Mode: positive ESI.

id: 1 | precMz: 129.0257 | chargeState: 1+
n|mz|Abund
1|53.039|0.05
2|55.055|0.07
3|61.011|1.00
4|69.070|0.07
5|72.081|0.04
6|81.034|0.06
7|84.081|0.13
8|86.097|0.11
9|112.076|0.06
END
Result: By mass alone: 81.034 C5H5O+, 55.055 C4H7+. Retention 296 s.

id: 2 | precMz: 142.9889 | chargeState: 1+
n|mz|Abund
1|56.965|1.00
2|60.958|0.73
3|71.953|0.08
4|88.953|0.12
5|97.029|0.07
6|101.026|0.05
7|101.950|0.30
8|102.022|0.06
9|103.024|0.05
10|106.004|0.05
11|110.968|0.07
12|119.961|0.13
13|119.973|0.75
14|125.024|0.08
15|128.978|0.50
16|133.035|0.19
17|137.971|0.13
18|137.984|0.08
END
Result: Likely inorganic or metal-containing ion. Retention 110 s.

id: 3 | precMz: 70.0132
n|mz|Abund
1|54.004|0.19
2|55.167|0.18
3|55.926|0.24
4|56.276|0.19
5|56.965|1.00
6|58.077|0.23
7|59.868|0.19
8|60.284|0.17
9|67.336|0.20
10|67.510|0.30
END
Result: Likely inorganic or metal-containing ion. Retention 93 s.

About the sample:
Species: Arabidopsis thaliana
Instrument: Q Exactive
Sample: setting: far-red enriched light; genotype: wild type (Col); time: 6 h after wounding; method: C18 reverse phase, positive ESI, Q Exactive; treatment: wounding; extract: methanol-water (1:1); material: leaves
Project: Athaliana WT mutant 0-6h positive mode
